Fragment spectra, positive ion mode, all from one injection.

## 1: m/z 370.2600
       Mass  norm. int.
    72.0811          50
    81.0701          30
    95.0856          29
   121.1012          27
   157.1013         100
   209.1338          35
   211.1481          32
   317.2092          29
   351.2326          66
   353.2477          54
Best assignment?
Ion formula C20H36NO5+; adduct and structure open. A better scan would help confirm this. RT = 196 s.
Peak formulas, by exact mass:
317.2092 C20H29O3+
157.1013 C12H13+
95.0856 C7H11+
81.0701 C6H9+

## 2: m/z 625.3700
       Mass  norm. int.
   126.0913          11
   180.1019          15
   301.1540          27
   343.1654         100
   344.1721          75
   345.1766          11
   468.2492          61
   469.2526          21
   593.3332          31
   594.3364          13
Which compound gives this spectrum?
No formula scored well. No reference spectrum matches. RT = 198 s

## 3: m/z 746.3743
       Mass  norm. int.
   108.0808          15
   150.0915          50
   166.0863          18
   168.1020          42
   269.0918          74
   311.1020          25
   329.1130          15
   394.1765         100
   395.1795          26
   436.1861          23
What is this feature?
Small ions: 108.0808 C7H10N+. No formula scored well. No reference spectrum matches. RT = 202 s

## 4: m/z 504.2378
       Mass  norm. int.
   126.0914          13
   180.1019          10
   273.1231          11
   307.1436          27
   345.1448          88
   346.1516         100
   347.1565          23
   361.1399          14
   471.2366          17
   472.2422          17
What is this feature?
No formula scored well. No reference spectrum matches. RT = 203 s

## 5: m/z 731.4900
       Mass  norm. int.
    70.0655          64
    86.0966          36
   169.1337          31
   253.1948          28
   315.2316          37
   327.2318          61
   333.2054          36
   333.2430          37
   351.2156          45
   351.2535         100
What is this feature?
Small ions: 86.0966 C5H12N+, 70.0655 C4H8N+. No formula scored well. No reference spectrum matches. RT = 208 s

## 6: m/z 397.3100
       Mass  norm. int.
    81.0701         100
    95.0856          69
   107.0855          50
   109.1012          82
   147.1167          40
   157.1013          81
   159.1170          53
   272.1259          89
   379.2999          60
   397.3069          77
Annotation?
Neutral losses: H2O to 379.2999. Small ions: 159.1170 C12H15+, 157.1013 C12H13+, 147.1167 C11H15+, 109.1012 C8H13+, 107.0855 C8H11+, 95.0856 C7H11+, 81.0701 C6H9+. No formula scored well. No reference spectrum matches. RT = 218 s

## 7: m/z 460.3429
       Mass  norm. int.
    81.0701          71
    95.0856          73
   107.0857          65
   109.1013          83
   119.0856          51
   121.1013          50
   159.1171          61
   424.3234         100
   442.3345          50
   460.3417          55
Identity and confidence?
Best ion formula, uncertain: C28H46NO4+. RT = 225 s.
Peak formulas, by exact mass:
460.3417 C28H46NO4+ (precursor)
442.3345 C28H44NO3+
424.3234 C28H42NO2+
159.1171 C12H15+
119.0856 C9H11+
109.1013 C8H13+
107.0857 C8H11+
95.0856 C7H11+
81.0701 C6H9+

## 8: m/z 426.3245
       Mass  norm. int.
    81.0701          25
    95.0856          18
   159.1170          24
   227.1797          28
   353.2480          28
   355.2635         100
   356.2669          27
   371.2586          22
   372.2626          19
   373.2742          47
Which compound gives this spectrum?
Likely cholic acid, CC(CCC(=O)O)C1CCC2C3C(O)CC4CC(O)CCC4(C)C3CC(O)C12C or a close isomer (C24H40O5, [M+NH4]+). Class: Steroids and steroid derivatives. RT = 227 s.
Structure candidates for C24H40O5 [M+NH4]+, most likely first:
cholic acid, CC(CCC(=O)O)C1CCC2C3C(O)CC4CC(O)CCC4(C)C3CC(O)C12C: 11%
avicholic acid, CC(CCC(=O)O)C1C(O)CC2C3C(O)CC4CC(O)CCC4(C)C3CCC21C: 10%
1,3,12-Trihydroxycholan-24-oic acid, CC(CCC(=O)O)C1CCC2C3CCC4CC(O)CC(O)C4(C)C3CC(O)C12C: 10%
CC(CCC(=O)O)C1CCC2C3C(O)CC4CC(O)CCC4(C)C3C(O)CC12C: 8%
3a,4b,12a-Trihydroxy-5b-cholanoic acid, CC(CCC(=O)O)C1CCC2C3CCC4C(O)C(O)CCC4(C)C3CC(O)C12C: 6%
none of these: 55%
Peak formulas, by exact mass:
373.2742 C24H37O3+
355.2635 C24H35O2+
227.1797 C17H23+
159.1170 C12H15+
95.0856 C7H11+
81.0701 C6H9+

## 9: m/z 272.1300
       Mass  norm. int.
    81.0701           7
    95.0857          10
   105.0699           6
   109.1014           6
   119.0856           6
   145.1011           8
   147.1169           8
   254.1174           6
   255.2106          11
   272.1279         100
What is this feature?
Small ions: 147.1169 C11H15+, 145.1011 C11H13+, 119.0856 C9H11+, 109.1014 C8H13+, 105.0699 C8H9+, 95.0857 C7H11+, 81.0701 C6H9+. No formula scored well. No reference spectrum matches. RT = 230 s

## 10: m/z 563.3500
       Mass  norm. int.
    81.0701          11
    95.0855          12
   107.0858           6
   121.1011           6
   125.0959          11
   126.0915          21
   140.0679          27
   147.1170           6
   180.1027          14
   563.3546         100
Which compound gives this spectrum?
Small ions: 147.1170 C11H15+, 107.0858 C8H11+, 95.0855 C7H11+, 81.0701 C6H9+. No formula scored well. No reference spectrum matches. RT = 231 s

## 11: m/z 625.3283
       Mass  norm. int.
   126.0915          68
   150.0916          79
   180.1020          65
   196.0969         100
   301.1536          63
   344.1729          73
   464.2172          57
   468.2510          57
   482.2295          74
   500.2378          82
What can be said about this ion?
No formula scored well. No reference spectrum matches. RT = 233 s

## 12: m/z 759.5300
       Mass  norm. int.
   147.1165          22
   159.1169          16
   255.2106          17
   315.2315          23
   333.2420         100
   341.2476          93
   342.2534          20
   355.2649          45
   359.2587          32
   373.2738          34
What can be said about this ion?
Small ions: 159.1169 C12H15+, 147.1165 C11H15+. No formula scored well. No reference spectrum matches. RT = 235 s

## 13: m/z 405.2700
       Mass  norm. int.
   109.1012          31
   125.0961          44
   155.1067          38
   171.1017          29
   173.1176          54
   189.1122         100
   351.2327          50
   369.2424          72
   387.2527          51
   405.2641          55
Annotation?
Small ions: 109.1012 C8H13+. No formula scored well. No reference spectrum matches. RT = 240 s

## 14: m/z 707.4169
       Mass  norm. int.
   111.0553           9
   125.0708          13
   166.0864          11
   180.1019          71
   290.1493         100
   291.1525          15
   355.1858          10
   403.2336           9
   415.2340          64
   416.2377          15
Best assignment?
Small ions: 111.0553 C5H7N2O+. No formula scored well. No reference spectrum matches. RT = 241 s

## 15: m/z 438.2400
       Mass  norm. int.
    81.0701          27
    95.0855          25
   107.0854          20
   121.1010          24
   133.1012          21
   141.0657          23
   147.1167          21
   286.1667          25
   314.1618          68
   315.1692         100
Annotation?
Best ion formula, uncertain: C25H32N3O4+. The call may need more than this one scan. RT = 245 s.
Structure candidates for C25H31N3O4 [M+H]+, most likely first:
Dicoumaroyl Spermidine, O=C(C=Cc1ccc(O)cc1)NCCCCNCCCNC(=O)C=Cc1ccc(O)cc1: 23%
O=C1CC(c2ccc(O)cc2)NCCCN(C(=O)C=Cc2ccc(O)cc2)CCCCN1: 8%
none of these: 69%
Peak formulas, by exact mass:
315.1692 C18H23N2O3+
314.1618 C18H22N2O3+•
286.1667 C17H22N2O2+•
147.1167 C11H15+
141.0657 C6H9N2O2+
133.1012 C10H13+
107.0854 C8H11+
95.0855 C7H11+
81.0701 C6H9+

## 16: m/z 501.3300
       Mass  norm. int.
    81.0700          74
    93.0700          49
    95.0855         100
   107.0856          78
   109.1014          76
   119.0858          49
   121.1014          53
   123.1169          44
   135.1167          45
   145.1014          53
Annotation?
Small ions: 145.1014 C11H13+, 135.1167 C10H15+, 123.1169 C9H15+, 119.0858 C9H11+, 109.1014 C8H13+, 107.0856 C8H11+, 95.0855 C7H11+, 93.0700 C7H9+, 81.0700 C6H9+. Tentative formulas, best first: C29H45N2O5+ (score 0.10, explains 100%). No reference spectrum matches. RT = 248 s

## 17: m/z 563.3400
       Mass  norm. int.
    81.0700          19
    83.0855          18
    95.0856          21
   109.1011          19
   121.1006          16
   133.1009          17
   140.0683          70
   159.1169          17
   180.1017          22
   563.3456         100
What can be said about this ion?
Small ions: 159.1169 C12H15+, 133.1009 C10H13+, 109.1011 C8H13+, 95.0856 C7H11+, 83.0855 C6H11+, 81.0700 C6H9+. No formula scored well. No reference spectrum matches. RT = 250 s

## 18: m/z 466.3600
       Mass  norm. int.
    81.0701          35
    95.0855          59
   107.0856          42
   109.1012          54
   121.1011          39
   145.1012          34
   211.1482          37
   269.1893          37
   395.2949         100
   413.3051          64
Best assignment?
Small ions: 145.1012 C11H13+, 109.1012 C8H13+, 107.0856 C8H11+, 95.0855 C7H11+, 81.0701 C6H9+. No formula scored well. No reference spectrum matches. RT = 251 s

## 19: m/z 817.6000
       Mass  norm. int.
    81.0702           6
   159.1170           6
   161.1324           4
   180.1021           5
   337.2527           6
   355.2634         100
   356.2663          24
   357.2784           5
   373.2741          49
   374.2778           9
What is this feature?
Small ions: 159.1170 C12H15+, 81.0702 C6H9+. No formula scored well. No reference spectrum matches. RT = 258 s

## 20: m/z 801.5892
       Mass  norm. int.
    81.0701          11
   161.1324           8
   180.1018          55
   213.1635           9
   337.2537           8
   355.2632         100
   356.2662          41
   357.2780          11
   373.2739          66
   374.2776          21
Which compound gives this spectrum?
Small ions: 161.1324 C12H17+, 81.0701 C6H9+. No formula scored well. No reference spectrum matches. RT = 260 s

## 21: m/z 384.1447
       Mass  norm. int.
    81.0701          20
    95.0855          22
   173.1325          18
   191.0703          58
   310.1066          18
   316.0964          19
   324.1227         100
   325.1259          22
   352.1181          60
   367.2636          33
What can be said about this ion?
Ion C21H22NO6+, likely [M+H]+ of C21H21NO6; structure open. RT = 264 s.
Peak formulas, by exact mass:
352.1181 C20H18NO5+
324.1227 C19H18NO4+
316.0964 C20H14NO3+
310.1066 C18H16NO4+
191.0703 C11H11O3+
173.1325 C13H17+
95.0855 C7H11+
81.0701 C6H9+

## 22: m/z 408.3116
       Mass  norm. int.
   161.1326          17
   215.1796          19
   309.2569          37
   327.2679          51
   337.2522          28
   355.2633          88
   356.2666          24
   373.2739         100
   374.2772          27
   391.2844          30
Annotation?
[M+NH4]+ of C24H38O4; best candidate, uncertain: 12-Ketolithocholic acid, CC(CCC(=O)O)C1CCC2C3CCC4CC(O)CCC4(C)C3CC(=O)C12C. Class: Steroids and steroid derivatives. RT = 273 s.
Structure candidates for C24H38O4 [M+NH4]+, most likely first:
12-Ketolithocholic acid, CC(CCC(=O)O)C1CCC2C3CCC4CC(O)CCC4(C)C3CC(=O)C12C: 57%
7beta-Hydroxy-12-oxo-5beta-cholan-24-oic Acid, CC(CCC(=O)O)C1CCC2C3C(O)CC4CCCCC4(C)C3CC(=O)C12C: 7%
3a,7k-chenodeoxy-cholic-acid, CC(CCC(=O)O)C1CCC2C3C(=O)CC4CC(O)CCC4(C)C3CCC12C: 6%
none of these: 30%
Peak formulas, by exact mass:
391.2844 C24H39O4+
373.2739 C24H37O3+
355.2633 C24H35O2+
337.2522 C24H33O+
327.2679 C23H35O+
309.2569 C23H33+
215.1796 C16H23+
161.1326 C12H17+

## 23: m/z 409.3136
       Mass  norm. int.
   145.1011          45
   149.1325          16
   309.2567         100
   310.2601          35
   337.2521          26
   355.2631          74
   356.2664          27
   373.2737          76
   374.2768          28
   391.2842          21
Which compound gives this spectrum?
[M+NH4]+ of C24H38O4; a weak lead is 7alpha-hydroxy-3-oxo-5beta-cholan-24-oate, CC(CCC(=O)O)C1CCC2C3C(O)CC4CC(=O)CCC4(C)C3CCC12C or something close to it. Class: Steroids and steroid derivatives. What was isolated is the M+1 isotope of that ion. RT = 283 s

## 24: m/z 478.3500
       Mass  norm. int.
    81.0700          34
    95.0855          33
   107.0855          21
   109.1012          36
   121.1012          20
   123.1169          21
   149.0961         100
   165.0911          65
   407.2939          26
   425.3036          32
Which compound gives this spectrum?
Ion C28H48NO5+, likely [M+NH4]+ of C28H44O5; structure open. RT = 294 s.
Peak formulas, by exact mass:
425.3036 C28H41O3+
407.2939 C28H39O2+
165.0911 C10H13O2+
149.0961 C10H13O+
123.1169 C9H15+
109.1012 C8H13+
107.0855 C8H11+
95.0855 C7H11+
81.0700 C6H9+

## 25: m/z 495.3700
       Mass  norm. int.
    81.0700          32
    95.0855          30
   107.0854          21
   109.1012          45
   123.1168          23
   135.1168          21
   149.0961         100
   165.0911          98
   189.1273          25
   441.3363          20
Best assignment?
Ion C29H51O6+, likely [M+H]+ of C29H50O6; structure open. Class: Prenol lipids. RT = 294 s.
Peak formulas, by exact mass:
441.3363 C29H45O3+
189.1273 C13H17O+
165.0911 C10H13O2+
149.0961 C10H13O+
135.1168 C10H15+
123.1168 C9H15+
109.1012 C8H13+
107.0854 C8H11+
95.0855 C7H11+
81.0700 C6H9+

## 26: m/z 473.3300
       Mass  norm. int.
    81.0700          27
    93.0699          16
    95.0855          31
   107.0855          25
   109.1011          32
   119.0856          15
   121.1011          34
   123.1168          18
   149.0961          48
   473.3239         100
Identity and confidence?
Ion C29H45O5+, likely [M+H]+ of C29H44O5; structure open. RT = 300 s.
Peak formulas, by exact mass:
473.3239 C29H45O5+ (precursor)
149.0961 C10H13O+
123.1168 C9H15+
119.0856 C9H11+
109.1011 C8H13+
107.0855 C8H11+
95.0855 C7H11+
93.0699 C7H9+
81.0700 C6H9+

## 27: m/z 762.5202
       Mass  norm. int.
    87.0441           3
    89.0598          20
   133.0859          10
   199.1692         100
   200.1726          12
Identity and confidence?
Likely CCCCCCCCCC(=O)OCCOCCOCCOCCOCCOCCOCCOCCOCCOCCOCCOCCOCCO (C36H72O15, [M+NH4]+). Class: Fatty Acyls. RT = 303 s.
Structure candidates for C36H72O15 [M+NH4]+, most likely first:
CCCCCCCCCC(=O)OCCOCCOCCOCCOCCOCCOCCOCCOCCOCCOCCOCCOCCO: 73%
none of these: 27%
Peak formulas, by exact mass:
199.1692 C12H23O2+ (piece *CCOC(=O)CCCCCCCCC)
133.0859 C6H13O3+ (piece *CCOCCOCCO)
89.0598 C4H9O2+ (piece *CCOCCO)

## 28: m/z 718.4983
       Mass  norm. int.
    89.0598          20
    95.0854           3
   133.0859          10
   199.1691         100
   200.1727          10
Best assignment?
[M+NH4]+ of C34H68O14; best candidate, uncertain: CCCCCCCCCC(=O)OCCOCCOCCOCCOCCOCCOCCOCCOCCOCCOCCOCCO. Class: Fatty Acyls. RT = 304 s.
Structure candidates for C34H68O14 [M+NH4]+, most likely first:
CCCCCCCCCC(=O)OCCOCCOCCOCCOCCOCCOCCOCCOCCOCCOCCOCCO: 61%
none of these: 39%
Peak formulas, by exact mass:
199.1691 C12H23O2+
133.0859 C6H13O3+
89.0598 C4H9O2+

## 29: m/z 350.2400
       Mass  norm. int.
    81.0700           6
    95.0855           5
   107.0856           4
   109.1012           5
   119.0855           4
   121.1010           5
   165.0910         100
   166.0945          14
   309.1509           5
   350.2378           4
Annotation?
Small ions: 95.0855 C7H11+, 81.0700 C6H9+. No formula scored well. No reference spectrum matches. RT = 309 s

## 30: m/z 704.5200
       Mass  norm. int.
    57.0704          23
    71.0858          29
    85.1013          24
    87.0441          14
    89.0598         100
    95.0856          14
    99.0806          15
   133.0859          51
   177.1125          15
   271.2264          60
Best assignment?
Ion C34H74NO13+, likely [M+NH4]+ of C34H70O13; structure open. A better scan would help confirm this. RT = 312 s.
Structure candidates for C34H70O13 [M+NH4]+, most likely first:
CCCCCCCCCCOCCOCCOCCOCCOCCOCCOCCOCCOCCOCCOCCOCCO: 38%
none of these: 62%
Peak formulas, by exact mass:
271.2264 C16H31O3+
177.1125 C8H17O4+
133.0859 C6H13O3+
99.0806 C6H11O+
95.0856 C7H11+
89.0598 C4H9O2+
87.0441 C4H7O2+
85.1013 C6H13+
71.0858 C5H11+
57.0704 C4H9+

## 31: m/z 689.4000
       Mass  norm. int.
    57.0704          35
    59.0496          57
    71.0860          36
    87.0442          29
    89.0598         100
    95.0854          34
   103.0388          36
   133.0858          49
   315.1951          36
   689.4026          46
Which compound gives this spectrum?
Small ions: 103.0388 C4H7O3+, 95.0854 C7H11+, 89.0598 C4H9O2+, 87.0442 C4H7O2+, 71.0860 C5H11+, 59.0496 C3H7O+, 57.0704 C4H9+. No formula scored well. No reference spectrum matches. RT = 317 s

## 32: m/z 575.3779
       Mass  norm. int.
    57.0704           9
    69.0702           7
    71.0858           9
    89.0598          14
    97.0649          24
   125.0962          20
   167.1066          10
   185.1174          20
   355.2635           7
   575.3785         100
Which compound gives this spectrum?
Small ions: 89.0598 C4H9O2+, 71.0858 C5H11+, 69.0702 C5H9+, 57.0704 C4H9+. No formula scored well. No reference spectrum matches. RT = 321 s

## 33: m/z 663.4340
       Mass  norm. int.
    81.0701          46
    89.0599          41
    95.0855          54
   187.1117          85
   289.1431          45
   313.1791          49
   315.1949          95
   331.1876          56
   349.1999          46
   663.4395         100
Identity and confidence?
Small ions: 95.0855 C7H11+, 89.0599 C4H9O2+, 81.0701 C6H9+. No formula scored well. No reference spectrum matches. RT = 321 s

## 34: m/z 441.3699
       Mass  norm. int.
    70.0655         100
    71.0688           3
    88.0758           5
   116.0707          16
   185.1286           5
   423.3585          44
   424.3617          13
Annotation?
Neutral losses: H2O to 423.3585. Tentative formulas, best first: C25H49N2O4+ (score 0.88, explains 87%). The first would be C25H48N2O4 as [M+H]+. If C25H49N2O4+: main product ions: 423.3585 C25H47N2O3+, 185.1286 C9H17N2O2+, 116.0707 C5H10NO2+, 88.0758 C4H10NO+, 70.0655 C4H8N+. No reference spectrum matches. RT = 328 s

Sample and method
Sample origin: Rattus norvegicus
Mass spectrometer: Q Exactive
This injection: material: feces
Data set: ONR RatStudy
Accession: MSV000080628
